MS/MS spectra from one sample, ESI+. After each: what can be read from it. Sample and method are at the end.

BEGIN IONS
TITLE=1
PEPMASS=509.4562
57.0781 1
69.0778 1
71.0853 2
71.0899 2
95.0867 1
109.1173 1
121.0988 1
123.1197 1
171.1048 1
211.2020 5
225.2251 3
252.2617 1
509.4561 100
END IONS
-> Small ions: 95.0867 C7H11+, 71.0853 C5H11+. Observed at 7.1 min.

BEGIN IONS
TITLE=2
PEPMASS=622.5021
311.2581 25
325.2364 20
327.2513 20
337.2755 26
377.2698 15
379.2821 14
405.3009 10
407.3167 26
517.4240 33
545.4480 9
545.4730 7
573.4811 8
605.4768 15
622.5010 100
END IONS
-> Precursor loses NH3 to 605.4768. Observed at 7.1 min.

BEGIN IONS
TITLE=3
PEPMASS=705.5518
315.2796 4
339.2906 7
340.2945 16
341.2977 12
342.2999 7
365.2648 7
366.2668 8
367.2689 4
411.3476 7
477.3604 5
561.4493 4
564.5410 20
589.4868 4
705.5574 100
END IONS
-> Best ion formula, uncertain: C38H78N2O7P+. Observed at 7.1 min.
Fragment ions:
  m/z 705.5574 C38H78N2O7P+ precursor
  m/z 411.3476 C25H47O4+
  m/z 366.2668 C21H36NO4+
  m/z 342.2999 C20H40NO3+
  m/z 339.2906 C21H39O3+
  m/z 315.2796 C21H35N2+

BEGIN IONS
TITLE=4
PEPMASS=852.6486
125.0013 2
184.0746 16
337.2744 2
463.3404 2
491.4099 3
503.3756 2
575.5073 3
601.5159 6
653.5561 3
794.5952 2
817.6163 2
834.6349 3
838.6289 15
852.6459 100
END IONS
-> Best ion formula, uncertain: C49H91NO8P+. Observed at 7.2 min.
Fragment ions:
  m/z 852.6459 C49H91NO8P+ precursor
  m/z 834.6349 C49H89NO7P+ (loss of H2O)
  m/z 817.6163 C49H86O7P+ (loss of H2O + NH3)
  m/z 575.5073 C37H67O4+
  m/z 503.3756 C31H51O5+
  m/z 491.4099 C31H55O4+
  m/z 337.2744 C21H37O3+
  m/z 184.0746 C5H15NO4P+

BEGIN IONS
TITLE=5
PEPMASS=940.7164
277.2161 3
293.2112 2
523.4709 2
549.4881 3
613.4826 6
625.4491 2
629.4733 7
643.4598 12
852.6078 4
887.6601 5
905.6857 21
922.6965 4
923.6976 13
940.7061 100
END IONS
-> Precursor loses NH3 to 923.6976, H2O + NH3 to 905.6857. Observed at 7.2 min.

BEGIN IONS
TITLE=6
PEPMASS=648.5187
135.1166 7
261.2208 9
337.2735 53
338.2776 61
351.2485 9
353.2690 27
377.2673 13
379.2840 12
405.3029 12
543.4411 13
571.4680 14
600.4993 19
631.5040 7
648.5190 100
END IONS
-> Composition C39H70NO6+; not identified further. Observed at 7.3 min.
Fragment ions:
  m/z 648.5190 C39H70NO6+ precursor
  m/z 600.4993 C38H66NO4+ (loss of CH4O2)
  m/z 543.4411 C35H59O4+
  m/z 405.3029 C25H41O4+
  m/z 379.2840 C23H39O4+
  m/z 353.2690 C21H37O4+
  m/z 337.2735 C21H37O3+
  m/z 261.2208 C18H29O+
  m/z 135.1166 C10H15+

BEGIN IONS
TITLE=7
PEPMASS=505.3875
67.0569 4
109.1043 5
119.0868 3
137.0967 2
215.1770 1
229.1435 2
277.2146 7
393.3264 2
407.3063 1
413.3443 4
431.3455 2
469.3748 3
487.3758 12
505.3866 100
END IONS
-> Small ions: 137.0967 C9H13O+. Observed at 7.3 min.

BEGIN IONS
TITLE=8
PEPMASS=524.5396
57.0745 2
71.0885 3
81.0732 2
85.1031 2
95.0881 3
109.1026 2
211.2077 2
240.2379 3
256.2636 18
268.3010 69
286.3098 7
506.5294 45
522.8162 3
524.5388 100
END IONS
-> Formula candidates: C34H70NO2+ (score 0.97, explains 49%). If right, neutral C34H69NO2, [M+H]+. Under C34H70NO2+: peaks explained: 506.5294 C34H68NO+, 286.3098 C18H40NO+, 268.3010 C18H38N+, 256.2636 C16H34NO+. Observed at 7.4 min.

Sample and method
Species named by the depositors: Homo sapiens/Rattus norvegicus
Run details: method: QTOF positive mode
Data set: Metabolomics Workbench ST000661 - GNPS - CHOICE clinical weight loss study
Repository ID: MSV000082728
